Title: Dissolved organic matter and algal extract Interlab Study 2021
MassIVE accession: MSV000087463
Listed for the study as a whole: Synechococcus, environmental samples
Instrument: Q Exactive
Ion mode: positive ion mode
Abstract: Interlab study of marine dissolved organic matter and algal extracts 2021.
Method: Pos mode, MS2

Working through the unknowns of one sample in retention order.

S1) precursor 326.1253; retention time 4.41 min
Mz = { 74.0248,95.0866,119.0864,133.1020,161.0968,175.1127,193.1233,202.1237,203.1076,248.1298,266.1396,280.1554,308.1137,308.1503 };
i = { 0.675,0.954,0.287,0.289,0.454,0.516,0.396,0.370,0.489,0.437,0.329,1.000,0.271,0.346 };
ion = ["C2H4NO2+","C7H11+","C9H11+","","C11H13O+","C12H15O+","C12H17O2+","C13H16NO+","C13H15O2+","C14H18NO3+ (loss of CH2O4)","","","C15H18NO6+ (loss of H2O)",""]
What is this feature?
Best ion formula, uncertain: C15H20NO7+. Estimated probability 0.75.

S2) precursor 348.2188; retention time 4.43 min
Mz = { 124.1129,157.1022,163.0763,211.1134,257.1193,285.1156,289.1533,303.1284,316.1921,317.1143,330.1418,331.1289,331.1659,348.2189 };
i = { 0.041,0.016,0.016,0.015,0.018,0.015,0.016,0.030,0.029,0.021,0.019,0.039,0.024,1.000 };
ion = ["","C12H13+","C10H11O2+","","","","","","C19H26NO3+ (loss of CH4O)","","","","","precursor"]
Best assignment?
Best ion formula, uncertain: C20H30NO4+. Estimated probability 0.82.

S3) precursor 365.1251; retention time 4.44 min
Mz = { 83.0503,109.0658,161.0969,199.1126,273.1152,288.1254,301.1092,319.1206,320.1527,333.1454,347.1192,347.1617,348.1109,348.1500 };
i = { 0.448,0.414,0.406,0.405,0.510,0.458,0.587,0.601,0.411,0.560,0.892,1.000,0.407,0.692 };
ion = ["C5H7O+","C7H9O+","C11H13O+","C14H15O+","C16H17O4+ (loss of C2H4O4)","","C17H17O5+ (loss of CH2O2 + H2O)","C17H19O6+ (loss of CH2O2)","","","","","",""]
Annotation?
Likely formula C18H20O8 ([M+H]+, ion C18H21O8+). Estimated probability 0.92.

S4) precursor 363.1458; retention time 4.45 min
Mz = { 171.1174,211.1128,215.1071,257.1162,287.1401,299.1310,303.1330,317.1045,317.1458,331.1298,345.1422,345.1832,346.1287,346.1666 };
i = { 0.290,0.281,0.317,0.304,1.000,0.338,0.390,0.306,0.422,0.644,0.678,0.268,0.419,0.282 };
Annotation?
Mass differences fit C2H6O to 317.1045, CH2O2 + H2O to 299.1310. Fragments with one fitting formula: 171.1174 C13H15+.

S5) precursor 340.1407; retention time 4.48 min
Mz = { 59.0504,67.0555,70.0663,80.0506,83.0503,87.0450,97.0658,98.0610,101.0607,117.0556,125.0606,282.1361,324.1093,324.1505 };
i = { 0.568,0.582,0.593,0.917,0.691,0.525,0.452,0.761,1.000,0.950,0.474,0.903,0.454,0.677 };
ion = ["C3H7O+","C5H7+","C4H8N+","C5H6N+","C5H7O+","C4H7O2+","C6H9O+","C5H8NO+","C5H9O2+","C5H9O3+","C7H9O2+","C14H20NO5+ (loss of C2H2O2)","C15H18NO7+ (loss of CH4)",""]
What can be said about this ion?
Best ion formula, uncertain: C16H22NO7+. Estimated probability 0.83.

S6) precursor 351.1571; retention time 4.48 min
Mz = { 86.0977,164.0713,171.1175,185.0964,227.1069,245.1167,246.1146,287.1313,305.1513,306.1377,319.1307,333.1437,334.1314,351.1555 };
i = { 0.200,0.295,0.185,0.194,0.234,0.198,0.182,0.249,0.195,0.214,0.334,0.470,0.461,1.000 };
ion = ["C5H12N+","C9H10NO2+","C13H15+","C13H13O+","C15H15O2+","","C14H16NO3+","","C16H21N2O4+ (loss of CH2O2)","","C16H19N2O5+ (loss of CH4O)","","C17H20NO6+ (loss of NH3)","precursor"]
Which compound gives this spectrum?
Best ion formula, uncertain: C17H23N2O6+. Estimated probability 0.67.

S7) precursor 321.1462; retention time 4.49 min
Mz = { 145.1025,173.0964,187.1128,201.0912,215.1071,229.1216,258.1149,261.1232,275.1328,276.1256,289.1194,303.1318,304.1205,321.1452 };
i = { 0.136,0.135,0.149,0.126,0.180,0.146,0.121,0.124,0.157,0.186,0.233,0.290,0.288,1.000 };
ion = ["C11H13+","C12H13O+","C13H15O+","C13H13O2+","C14H15O2+","","C15H16NO3+ (loss of CH5NO2)","","","C15H18NO4+ (loss of CH3NO)","C15H17N2O4+ (loss of CH4O)","","C16H18NO5+ (loss of NH3)","precursor"]
Identity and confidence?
Best ion formula, uncertain: C16H21N2O5+. This scan alone may not settle the call. Estimated probability 0.78.
Candidates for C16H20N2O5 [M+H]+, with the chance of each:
Cn1c(O)c(C=C2CC3(CCCCC3)OC2=O)c(=O)n(C)c1=O (13%)
CC1CCC2C(OC(=O)C23CCN=N3)C(C)(O)C12C=CC(=O)O2 (4%)
something else (83%)

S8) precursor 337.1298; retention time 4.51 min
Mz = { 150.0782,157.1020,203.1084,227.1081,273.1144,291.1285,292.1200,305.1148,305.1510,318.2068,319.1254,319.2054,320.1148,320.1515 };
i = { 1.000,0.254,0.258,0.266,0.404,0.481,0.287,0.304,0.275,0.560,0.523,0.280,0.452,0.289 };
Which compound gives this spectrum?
Mass differences fit CH2O2 + H2O to 273.1144. Fragments with one fitting formula: 157.1020 C12H13+.

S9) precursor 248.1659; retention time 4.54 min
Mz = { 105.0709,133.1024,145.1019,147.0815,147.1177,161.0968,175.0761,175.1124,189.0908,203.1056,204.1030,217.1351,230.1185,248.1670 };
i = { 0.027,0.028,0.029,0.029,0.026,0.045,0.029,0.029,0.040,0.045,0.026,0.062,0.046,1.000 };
ion = ["C8H9+","","C11H13+","C10H11O+","C11H15+","C11H13O+ (loss of C4H9NO)","C11H11O2+ (loss of C4H11N)","C12H15O+ (loss of C3H7NO)","","","C12H14NO2+ (loss of C3H8)","","","precursor"]
Annotation?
Composition C15H22NO2+; not identified further. Estimated probability 0.97.

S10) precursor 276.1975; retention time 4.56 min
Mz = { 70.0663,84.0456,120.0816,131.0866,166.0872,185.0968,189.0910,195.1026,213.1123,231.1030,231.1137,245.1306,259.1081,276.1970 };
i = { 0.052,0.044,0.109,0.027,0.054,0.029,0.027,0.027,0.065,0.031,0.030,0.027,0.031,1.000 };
ion = ["C4H8N+","C4H6NO+","C8H10N+","C10H11+","C9H12NO2+","","C12H13O2+ (loss of C5H13N)","","","","","","","precursor"]
Annotation?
[M+H]+ of C17H25NO2; probably CCCCCC=CCNC(Cc1ccccc1)C(=O)O or a near isomer. Estimated probability 0.76.
Candidates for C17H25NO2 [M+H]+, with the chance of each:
CCCCCC=CCNC(Cc1ccccc1)C(=O)O (41%)
something else (59%)

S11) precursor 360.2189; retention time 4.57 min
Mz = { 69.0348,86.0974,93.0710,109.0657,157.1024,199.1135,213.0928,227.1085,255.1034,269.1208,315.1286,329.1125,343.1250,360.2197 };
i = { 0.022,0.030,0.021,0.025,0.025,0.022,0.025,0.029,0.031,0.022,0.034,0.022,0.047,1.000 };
ion = ["C4H5O+","C5H12N+","C7H9+","C7H9O+","C12H13+","C14H15O+","C14H13O2+","C15H15O2+","","","","","","precursor"]
Best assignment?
Best ion formula, uncertain: C21H30NO4+. This scan alone may not settle the call. Estimated probability 0.77.

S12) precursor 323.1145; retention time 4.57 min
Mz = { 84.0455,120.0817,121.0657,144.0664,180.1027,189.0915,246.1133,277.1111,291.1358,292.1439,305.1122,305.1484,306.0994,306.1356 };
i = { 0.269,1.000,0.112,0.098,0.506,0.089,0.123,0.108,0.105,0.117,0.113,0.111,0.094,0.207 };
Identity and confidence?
Fragments with one fitting formula: 144.0664 C6H10NO3+, 120.0817 C8H10N+, 84.0455 C4H6NO+. Ranked ion formulas (unconfirmed): C17H15N4O3+ (score 0.10, explains 73%).

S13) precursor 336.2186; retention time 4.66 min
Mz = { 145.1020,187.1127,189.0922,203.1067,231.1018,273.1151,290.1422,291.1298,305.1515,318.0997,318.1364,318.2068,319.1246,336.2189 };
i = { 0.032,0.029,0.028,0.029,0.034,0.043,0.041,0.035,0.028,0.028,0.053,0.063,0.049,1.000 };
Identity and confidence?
Best ion formula, uncertain: C19H30NO4+.

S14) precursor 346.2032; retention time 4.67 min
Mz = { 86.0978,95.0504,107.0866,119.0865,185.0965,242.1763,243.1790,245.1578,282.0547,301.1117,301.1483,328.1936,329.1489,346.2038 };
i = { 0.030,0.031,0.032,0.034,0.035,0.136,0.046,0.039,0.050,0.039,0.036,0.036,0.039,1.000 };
ion = ["","C6H7O+","C8H11+","C9H11+","C13H13O+","C13H24NO3+","","","","","","C20H26NO3+ (loss of H2O)","","precursor"]
What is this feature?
Best ion formula, uncertain: C20H28NO4+. Estimated probability 0.84.

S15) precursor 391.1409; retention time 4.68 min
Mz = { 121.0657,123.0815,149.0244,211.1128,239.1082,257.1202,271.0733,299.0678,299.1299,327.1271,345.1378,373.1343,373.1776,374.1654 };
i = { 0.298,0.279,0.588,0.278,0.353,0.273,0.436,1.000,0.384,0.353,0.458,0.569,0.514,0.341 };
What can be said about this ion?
Fragments with one fitting formula: 121.0657 C8H9O+.

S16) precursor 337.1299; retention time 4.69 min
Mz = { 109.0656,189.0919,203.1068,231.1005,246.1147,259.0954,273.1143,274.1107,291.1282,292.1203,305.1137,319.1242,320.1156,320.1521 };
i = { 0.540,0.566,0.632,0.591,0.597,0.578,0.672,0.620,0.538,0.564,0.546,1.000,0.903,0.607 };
ion = ["C7H9O+","C12H13O2+","C13H15O2+","","","","C16H17O4+ (loss of CH2O2 + H2O)","","","","","","",""]
What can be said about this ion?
Best ion formula, uncertain: C17H21O7+. Estimated probability 0.78.

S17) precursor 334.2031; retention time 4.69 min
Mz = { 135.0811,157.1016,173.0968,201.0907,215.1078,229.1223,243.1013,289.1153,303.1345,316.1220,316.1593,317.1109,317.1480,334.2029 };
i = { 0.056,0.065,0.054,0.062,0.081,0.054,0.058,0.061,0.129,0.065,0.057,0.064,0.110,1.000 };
ion = ["","C12H13+","C12H13O+","","C14H15O2+","C15H17O2+","","","","","","","","precursor"]
Best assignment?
Best ion formula, uncertain: C19H28NO4+. Estimated probability 0.87.

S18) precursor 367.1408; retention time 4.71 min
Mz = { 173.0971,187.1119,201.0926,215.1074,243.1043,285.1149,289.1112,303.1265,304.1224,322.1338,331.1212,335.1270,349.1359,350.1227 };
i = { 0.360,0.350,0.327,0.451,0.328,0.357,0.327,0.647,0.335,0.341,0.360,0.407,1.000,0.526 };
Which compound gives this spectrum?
Mass differences fit 2 H2O to 331.1212.

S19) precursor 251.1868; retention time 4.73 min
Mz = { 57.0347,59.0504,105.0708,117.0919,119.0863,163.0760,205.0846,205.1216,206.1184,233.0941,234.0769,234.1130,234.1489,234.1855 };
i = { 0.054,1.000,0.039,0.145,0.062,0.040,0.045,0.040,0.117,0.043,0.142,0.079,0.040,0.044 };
ion = ["C3H5O+","C3H7O+","","C6H13O2+","C9H11+","","","","","","","","",""]
Identity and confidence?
[M+H]+ of C12H26O5; best candidate, uncertain: Tetrapropylene glycol, CC(O)COC(C)COC(C)COC(C)CO. Likely class: Organooxygen compounds. Estimated probability 0.51.
Candidates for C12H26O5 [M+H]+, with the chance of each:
Tetrapropylene glycol, CC(O)COC(C)COC(C)COC(C)CO (51%)
CC(O)COC(C)COCC(C)OCC(C)O (7%)
something else (42%)

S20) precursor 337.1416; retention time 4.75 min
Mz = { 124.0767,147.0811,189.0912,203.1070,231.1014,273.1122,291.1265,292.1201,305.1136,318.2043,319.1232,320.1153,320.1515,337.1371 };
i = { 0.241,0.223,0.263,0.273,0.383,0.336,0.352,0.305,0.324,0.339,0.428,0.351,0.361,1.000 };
ion = ["C7H10NO+","C10H11O+","C12H13O2+","C13H15O2+","","","","C15H18NO5+ (loss of CH3NO)","C15H17N2O5+ (loss of CH4O)","","","C16H18NO6+ (loss of NH3)","",""]
Annotation?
Best ion formula, uncertain: C16H21N2O6+. This scan alone may not settle the call. Estimated probability 0.63.

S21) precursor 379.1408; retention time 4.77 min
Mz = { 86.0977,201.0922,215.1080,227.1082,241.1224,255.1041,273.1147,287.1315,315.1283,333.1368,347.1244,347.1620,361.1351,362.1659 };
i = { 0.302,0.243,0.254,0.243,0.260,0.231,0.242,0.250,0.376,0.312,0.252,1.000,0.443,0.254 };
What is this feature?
Mass differences fit CH2O2 to 333.1368. Fragments with one fitting formula: 86.0977 C5H12N+.

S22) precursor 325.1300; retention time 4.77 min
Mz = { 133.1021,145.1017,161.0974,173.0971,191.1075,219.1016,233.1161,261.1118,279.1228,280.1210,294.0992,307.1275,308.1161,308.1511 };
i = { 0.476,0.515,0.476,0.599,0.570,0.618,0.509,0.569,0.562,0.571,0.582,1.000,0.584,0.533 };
ion = ["","C11H13+","C11H13O+","C12H13O+","C12H15O2+","C13H15O3+","","","C15H19O5+ (loss of CH2O2)","","","","",""]
What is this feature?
Likely formula C16H20O7 ([M+H]+, ion C16H21O7+). Estimated probability 0.93.

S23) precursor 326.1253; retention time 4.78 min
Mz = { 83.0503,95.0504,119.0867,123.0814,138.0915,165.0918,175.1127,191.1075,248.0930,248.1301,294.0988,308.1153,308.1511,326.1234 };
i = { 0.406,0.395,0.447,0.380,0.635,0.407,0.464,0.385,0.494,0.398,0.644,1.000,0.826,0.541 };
ion = ["C5H7O+","C6H7O+","C9H11+","","C8H12NO+","C10H13O2+","C12H15O+","C12H15O2+","C13H14NO4+ (loss of C2H6O3)","C14H18NO3+ (loss of CH2O4)","C14H16NO6+ (loss of CH4O)","C15H18NO6+ (loss of H2O)","","precursor"]
What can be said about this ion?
Likely formula C15H19NO7 ([M+H]+, ion C15H20NO7+). Estimated probability 0.85.

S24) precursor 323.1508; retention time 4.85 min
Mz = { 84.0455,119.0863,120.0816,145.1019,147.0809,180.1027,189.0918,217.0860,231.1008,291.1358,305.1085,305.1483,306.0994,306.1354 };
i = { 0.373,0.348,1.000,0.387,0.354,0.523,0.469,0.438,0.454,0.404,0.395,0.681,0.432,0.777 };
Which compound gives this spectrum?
Fragments with one fitting formula: 145.1019 C11H13+, 120.0816 C8H10N+, 119.0863 C9H11+, 84.0455 C4H6NO+.

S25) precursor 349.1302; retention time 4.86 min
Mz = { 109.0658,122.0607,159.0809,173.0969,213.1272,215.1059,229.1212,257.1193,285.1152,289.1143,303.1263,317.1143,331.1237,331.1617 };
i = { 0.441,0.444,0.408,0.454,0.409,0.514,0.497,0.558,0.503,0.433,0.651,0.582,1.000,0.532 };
ion = ["C7H9O+","","C11H11O+","C12H13O+","","","","C16H17O3+ (loss of C2H4O4)","C17H17O4+ (loss of CH2O2 + H2O)","","C17H19O5+ (loss of CH2O2)","","",""]
What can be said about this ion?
Likely formula C18H20O7 ([M+H]+, ion C18H21O7+). Estimated probability 0.96.

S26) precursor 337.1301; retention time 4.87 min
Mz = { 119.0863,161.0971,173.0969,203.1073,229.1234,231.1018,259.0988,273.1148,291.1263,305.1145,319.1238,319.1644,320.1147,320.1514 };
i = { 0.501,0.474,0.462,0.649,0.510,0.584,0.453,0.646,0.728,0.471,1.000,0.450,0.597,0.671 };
ion = ["C9H11+","C11H13O+","C12H13O+","C13H15O2+","C15H17O2+","C14H15O3+","C15H15O4+ (loss of C2H6O3)","C16H17O4+ (loss of CH2O2 + H2O)","","","","","",""]
Which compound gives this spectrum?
Likely formula C17H20O7 ([M+H]+, ion C17H21O7+). Estimated probability 0.80.

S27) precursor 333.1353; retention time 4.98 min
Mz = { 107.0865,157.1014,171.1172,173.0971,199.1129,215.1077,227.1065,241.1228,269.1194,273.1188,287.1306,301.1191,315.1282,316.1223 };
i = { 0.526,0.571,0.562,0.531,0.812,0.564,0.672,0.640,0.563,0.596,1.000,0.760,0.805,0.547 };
ion = ["C8H11+","C12H13+","C13H15+","C12H13O+","C14H15O+","C14H15O2+","","C16H17O2+ (loss of C2H4O4)","C17H17O3+ (loss of CH2O2 + H2O)","","C17H19O4+ (loss of CH2O2)","","",""]
What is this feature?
Likely formula C18H20O6 ([M+H]+, ion C18H21O6+). Estimated probability 0.88.

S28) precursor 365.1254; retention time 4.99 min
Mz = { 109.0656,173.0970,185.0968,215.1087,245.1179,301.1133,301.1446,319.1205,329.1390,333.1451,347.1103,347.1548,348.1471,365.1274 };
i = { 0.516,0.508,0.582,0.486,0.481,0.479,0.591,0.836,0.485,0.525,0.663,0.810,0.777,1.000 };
ion = ["C7H9O+","C12H13O+","C13H13O+","C14H15O2+","C15H17O3+","","","C17H19O6+ (loss of CH2O2)","","","","","","precursor"]
What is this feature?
Best ion formula, uncertain: C18H21O8+. Estimated probability 0.81.

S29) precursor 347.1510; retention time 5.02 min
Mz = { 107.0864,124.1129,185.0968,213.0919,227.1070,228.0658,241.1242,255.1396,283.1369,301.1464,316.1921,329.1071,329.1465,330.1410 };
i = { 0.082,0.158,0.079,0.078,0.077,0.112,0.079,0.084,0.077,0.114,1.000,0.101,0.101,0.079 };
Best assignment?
Likely formula C19H22O6 ([M+H]+, ion C19H23O6+).
